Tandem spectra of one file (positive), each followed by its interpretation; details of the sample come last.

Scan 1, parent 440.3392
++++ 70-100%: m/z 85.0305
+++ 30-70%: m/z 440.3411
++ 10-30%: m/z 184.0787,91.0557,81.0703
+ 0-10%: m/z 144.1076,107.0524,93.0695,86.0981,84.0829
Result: Tentative composition C25H46NO5+. Estimated probability 0.54. Observed at 3.1 min.

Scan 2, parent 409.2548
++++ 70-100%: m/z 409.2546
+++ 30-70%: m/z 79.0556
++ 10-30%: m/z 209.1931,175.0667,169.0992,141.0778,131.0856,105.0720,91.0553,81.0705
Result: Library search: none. No confident formula. By mass alone: 105.0720 C8H9+, 91.0553 C7H7+, 79.0556 C6H7+. Observed at 3.1 min.

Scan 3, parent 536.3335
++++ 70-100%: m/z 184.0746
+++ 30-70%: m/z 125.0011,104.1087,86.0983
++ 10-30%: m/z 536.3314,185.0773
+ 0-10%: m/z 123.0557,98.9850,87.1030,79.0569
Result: C26H51NO8P+; most likely C26H50NO8P as [M+H]+. No structure assigned. Class: Glycerophospholipids. Estimated probability 0.96. Observed at 3.1 min.

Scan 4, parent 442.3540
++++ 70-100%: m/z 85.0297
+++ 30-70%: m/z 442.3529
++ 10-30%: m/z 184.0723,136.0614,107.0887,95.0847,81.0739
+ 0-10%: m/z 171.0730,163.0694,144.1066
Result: Tentative composition C25H48NO5+. Class: Fatty Acyls. Estimated probability 0.56. Observed at 3.3 min.

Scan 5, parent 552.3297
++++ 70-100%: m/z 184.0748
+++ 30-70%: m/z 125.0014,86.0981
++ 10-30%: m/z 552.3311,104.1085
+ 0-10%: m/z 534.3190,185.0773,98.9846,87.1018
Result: Tentatively the lipid PC 18:1;O (C26H50NO9P, [M+H]+). Estimated probability 0.75. Observed at 2.7 min.

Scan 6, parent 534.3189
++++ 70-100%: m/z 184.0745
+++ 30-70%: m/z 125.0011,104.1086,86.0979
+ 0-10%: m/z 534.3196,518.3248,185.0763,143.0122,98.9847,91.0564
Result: Probably PC 18:2, C26H48NO8P, as [M+H]+. Estimated probability 0.71. Observed at 3.0 min.

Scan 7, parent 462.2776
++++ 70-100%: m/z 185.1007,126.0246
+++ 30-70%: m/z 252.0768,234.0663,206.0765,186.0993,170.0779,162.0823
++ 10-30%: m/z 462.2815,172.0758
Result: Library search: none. No confident formula. Observed at 2.7 min.

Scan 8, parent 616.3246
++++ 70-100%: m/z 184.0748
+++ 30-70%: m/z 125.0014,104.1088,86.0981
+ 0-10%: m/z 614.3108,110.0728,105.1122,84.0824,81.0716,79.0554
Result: Tentatively the lipid LPC 22:6;O3 (C30H50NO10P, [M+H]+). Estimated probability 0.64. Observed at 2.6 min.

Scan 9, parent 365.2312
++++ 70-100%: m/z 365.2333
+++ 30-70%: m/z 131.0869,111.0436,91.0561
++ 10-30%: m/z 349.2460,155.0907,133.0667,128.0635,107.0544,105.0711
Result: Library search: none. No confident formula. By mass alone: 131.0869 C10H11+, 105.0711 C8H9+, 91.0561 C7H7+. Observed at 3.2 min.

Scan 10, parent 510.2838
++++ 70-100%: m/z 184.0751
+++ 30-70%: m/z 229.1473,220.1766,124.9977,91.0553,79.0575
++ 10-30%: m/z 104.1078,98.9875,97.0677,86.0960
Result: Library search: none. No confident formula. By mass alone: 104.1078 C5H14NO+, 91.0553 C7H7+. Observed at 2.7 min.

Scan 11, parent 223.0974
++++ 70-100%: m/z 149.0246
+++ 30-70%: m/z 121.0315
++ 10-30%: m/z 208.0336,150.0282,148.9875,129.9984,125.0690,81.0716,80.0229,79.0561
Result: C12H15O4+; most likely C12H14O4 as [M+H]+. No structure assigned. Much of the strong signal is not assigned to this ion. Observed at 3.0 min.

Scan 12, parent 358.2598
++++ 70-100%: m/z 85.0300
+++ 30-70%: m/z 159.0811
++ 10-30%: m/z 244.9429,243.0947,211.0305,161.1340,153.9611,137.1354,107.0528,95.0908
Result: Tentative composition C19H36NO5+. Observed at 2.7 min.

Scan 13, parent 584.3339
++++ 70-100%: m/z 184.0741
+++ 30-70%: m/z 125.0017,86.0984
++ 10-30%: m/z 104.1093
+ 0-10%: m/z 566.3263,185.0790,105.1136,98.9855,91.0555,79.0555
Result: Tentatively the lipid LPC 22:6;O (C30H50NO8P, [M+H]+). Estimated probability 0.58. Observed at 2.9 min.

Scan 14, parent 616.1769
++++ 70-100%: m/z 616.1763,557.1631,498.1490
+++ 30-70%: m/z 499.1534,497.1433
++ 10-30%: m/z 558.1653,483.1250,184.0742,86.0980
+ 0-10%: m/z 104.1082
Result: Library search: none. No confident formula. By mass alone: 104.1082 C5H14NO+, 86.0980 C5H12N+. Observed at 2.9 min.

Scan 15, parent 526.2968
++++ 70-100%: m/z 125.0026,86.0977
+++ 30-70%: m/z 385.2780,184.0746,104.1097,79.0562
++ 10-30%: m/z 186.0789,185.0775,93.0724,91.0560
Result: Tentative composition C27H45NO7P+. Estimated probability 0.52. Observed at 3.3 min.

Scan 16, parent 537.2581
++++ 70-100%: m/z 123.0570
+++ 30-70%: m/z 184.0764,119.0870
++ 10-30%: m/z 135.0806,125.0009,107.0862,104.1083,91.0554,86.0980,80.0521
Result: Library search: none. No confident formula. By mass alone: 119.0870 C9H11+, 104.1083 C5H14NO+, 86.0980 C5H12N+. Observed at 3.2 min.

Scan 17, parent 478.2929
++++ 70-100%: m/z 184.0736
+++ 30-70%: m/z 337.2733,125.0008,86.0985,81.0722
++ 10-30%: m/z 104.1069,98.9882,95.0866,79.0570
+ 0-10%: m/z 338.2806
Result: The ion is C23H45NO7P+. This scan alone may not settle the call. Observed at 3.3 min.

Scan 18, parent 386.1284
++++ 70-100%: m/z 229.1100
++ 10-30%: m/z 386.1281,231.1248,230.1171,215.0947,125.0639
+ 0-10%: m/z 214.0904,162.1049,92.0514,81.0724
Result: Tentative composition C18H20N5O3S+. Estimated probability 0.53. Observed at 3.0 min.

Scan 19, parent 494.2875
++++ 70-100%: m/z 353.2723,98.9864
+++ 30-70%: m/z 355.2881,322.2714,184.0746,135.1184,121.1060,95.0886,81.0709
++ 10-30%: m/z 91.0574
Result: Tentative composition C23H45NO8P+. This scan alone may not settle the call. Estimated probability 0.86. Observed at 3.0 min.

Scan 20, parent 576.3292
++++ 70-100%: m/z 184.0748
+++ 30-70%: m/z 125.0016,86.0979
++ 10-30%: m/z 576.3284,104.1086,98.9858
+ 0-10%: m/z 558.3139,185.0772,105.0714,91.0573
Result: C28H51NO9P+; most likely C28H50NO9P as [M+H]+. No structure assigned. Class: Glycerophospholipids. Estimated probability 0.90. Observed at 2.8 min.

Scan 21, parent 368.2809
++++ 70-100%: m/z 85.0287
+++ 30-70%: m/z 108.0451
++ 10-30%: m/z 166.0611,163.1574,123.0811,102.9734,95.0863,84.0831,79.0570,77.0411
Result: Tentative composition C21H38NO4+. Class: Fatty Acyls. Estimated probability 0.87. Observed at 2.9 min.

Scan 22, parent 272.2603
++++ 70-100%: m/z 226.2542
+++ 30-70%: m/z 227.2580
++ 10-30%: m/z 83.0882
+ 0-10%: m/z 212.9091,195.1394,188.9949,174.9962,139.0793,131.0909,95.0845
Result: The ion is C16H34NO2+. This scan alone may not settle the call. Estimated probability 0.96. Observed at 3.1 min.

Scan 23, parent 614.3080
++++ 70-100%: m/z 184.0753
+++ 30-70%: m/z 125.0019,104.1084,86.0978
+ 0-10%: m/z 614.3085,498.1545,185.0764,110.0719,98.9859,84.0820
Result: Tentative composition C28H50NNaO10P+. This ion alone may not settle the call. Estimated probability 0.76. Observed at 2.7 min.

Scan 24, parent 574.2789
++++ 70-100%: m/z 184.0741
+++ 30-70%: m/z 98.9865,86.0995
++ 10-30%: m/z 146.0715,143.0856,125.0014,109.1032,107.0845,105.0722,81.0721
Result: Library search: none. No confident formula. By mass alone: 109.1032 C8H13+, 105.0722 C8H9+, 81.0721 C6H9+. Observed at 2.6 min.

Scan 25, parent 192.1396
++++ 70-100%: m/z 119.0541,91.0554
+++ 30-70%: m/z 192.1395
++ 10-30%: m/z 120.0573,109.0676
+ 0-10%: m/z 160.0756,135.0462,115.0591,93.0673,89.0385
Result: The ion is C12H18NO+. This scan alone may not settle the call. Observed at 2.9 min.

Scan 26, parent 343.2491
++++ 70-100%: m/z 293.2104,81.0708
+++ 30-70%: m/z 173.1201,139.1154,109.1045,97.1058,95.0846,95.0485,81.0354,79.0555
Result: The ion is C19H35O5+. Observed at 3.2 min.

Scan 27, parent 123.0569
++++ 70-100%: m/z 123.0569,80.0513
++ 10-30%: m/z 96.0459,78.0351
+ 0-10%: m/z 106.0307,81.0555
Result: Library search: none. No confident formula. Mass differences fit HCN to 96.0459, HNCO to 80.0513, CH3NO to 78.0351. By mass alone: 80.0513 C5H6N+, 78.0351 C5H4N+. Observed at 3.3 min.

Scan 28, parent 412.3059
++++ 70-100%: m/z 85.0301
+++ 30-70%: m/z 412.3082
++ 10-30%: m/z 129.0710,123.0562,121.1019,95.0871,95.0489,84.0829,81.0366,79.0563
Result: Tentative composition C23H42NO5+. Estimated probability 0.88. Observed at 3.0 min.
Ranked candidates for C23H38O5 [M+NH4]+: Gemeprost, CCCCC(C)(C)C(O)C=CC1C(O)CC(=O)C1CCCCC=CC(=O)OC: 0.22; not listed: 0.78

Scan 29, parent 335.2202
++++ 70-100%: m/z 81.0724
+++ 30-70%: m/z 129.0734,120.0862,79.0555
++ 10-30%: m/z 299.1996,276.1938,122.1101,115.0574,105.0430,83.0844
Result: Tentative composition C20H31O4+. This scan alone may not settle the call. Much of the strong signal is not assigned to this ion. Observed at 3.2 min.

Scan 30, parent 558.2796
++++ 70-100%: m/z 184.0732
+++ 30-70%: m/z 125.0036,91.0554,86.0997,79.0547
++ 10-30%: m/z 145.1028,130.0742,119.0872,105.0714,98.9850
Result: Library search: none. No confident formula. By mass alone: 145.1028 C11H13+, 119.0872 C9H11+, 91.0554 C7H7+. Observed at 2.9 min.

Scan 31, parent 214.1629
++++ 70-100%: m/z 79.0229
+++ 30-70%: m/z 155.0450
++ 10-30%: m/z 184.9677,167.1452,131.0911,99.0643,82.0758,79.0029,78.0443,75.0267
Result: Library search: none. No confident formula. Observed at 2.9 min.

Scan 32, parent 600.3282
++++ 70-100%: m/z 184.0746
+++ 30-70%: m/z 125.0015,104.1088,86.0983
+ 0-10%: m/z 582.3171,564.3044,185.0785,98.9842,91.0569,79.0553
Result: C30H51NO9P+; most likely C30H50NO9P as [M+H]+. No structure assigned. Class: Glycerophospholipids. Estimated probability 0.71. Observed at 2.9 min.

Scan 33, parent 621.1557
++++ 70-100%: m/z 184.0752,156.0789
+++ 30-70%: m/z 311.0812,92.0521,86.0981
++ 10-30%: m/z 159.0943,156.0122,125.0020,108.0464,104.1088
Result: Possibly a dimer of the ion at 311.0812. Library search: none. No confident formula. By mass alone: 108.0464 C6H6NO+, 104.1088 C5H14NO+, 86.0981 C5H12N+. Observed at 2.6 min.

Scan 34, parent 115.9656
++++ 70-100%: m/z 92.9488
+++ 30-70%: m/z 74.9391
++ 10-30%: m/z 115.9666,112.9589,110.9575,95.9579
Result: Probably not a sample metabolite as such: nickel adduct ion, NiC2H4NO+. Estimated probability 0.61. Observed at 3.2 min.

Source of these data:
Species: Mus musculus
MS platform: maXis
Study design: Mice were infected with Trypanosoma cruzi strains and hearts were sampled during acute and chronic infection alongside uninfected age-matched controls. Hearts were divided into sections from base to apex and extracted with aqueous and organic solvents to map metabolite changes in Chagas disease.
Health: uninfected control
Material: heart tissue
Data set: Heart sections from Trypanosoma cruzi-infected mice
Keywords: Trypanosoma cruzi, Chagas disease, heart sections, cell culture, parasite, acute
